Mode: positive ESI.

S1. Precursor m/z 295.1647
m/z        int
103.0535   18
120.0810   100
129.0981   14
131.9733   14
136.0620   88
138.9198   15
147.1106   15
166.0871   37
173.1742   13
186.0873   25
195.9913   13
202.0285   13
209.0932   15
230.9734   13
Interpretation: Best ion formula, uncertain: C15H23N2O4+. A better scan would help confirm this. tR 1.1 min.

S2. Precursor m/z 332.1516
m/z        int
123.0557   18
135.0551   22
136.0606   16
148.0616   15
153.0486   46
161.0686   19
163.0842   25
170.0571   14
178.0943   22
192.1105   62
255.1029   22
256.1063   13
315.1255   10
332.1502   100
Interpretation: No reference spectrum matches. No formula scored well. Mass differences fit NH3 to 315.1255. tR 2.9 min.

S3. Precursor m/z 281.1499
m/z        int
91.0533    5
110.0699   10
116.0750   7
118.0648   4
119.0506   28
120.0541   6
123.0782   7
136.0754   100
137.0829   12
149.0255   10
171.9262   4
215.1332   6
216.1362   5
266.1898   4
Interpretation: [M+H]+ of C14H20N2O4; a weak lead is Tyrosyl-Valine, CC(C)C(NC(=O)C(N)Cc1ccc(O)cc1)C(=O)O or something close to it. tR 0.7 min.
Candidates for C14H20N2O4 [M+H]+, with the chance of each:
  Tyrosyl-Valine, CC(C)C(NC(=O)C(N)Cc1ccc(O)cc1)C(=O)O, p=0.15
  none of these, p=0.85
Peaks:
  91.0533 C7H7+
  118.0648 C8H8N+
  136.0754 C8H10NO+
  137.0829 C8H11NO+•

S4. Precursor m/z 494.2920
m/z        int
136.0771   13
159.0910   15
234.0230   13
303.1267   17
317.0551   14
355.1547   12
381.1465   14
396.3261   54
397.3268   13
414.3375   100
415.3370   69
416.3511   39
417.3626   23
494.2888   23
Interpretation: Best ion formula, uncertain: C27H44NO5S+. A better scan would help confirm this. Much of the strong signal is not assigned to this ion. tR 3.2 min.

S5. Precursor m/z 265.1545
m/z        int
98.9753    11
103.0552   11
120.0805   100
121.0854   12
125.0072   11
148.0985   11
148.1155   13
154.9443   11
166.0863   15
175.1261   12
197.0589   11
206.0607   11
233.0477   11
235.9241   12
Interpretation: C14H21N2O3+; most likely C14H20N2O3 as [M+H]+. No structure assigned. tR 2.1 min.

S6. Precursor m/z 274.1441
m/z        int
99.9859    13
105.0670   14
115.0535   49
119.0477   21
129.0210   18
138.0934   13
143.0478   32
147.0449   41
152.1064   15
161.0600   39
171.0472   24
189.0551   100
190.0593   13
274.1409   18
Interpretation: C16H20NO3+; most likely C16H19NO3 as [M+H]+. No structure assigned. tR 3.3 min.
Candidates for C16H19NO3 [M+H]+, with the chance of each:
  O=C(C=CC=Cc1ccc(O)c(O)c1)N1CCCCC1, p=0.15
  none of these, p=0.85
Peaks:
  115.0535 C9H7+
  119.0477 C8H7O+
  143.0478 C10H7O+
  152.1064 C9H14NO+
  161.0600 C10H9O2+
  189.0551 C11H9O3+
  274.1409 precursor

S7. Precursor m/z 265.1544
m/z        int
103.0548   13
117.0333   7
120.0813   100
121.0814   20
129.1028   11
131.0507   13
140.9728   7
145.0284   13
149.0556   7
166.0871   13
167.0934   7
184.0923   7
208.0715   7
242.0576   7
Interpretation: C14H21N2O3+; most likely C14H20N2O3 as [M+H]+. No structure assigned. Likely class: Carboxylic acids and derivatives. tR 2.2 min.
Peaks:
  103.0548 C8H7+
  117.0333 C8H5O+
  120.0813 C8H10N+
  129.1028 C6H13N2O+
  145.0284 C9H5O2+

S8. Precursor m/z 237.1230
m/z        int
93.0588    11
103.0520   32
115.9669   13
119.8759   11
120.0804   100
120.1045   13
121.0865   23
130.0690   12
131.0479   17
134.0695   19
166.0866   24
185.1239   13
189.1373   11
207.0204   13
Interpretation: C12H17N2O3+; most likely C12H16N2O3 as [M+H]+. No structure assigned. tR 1.0 min.

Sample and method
Organism: Homo sapiens
Mass spectrometer: maXis
Preparation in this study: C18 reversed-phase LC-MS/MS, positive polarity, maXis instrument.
Material: stool
Clinical group: inflammatory bowel disease
Method: C18 LC-MS/MS, positive mode, maXis
Title: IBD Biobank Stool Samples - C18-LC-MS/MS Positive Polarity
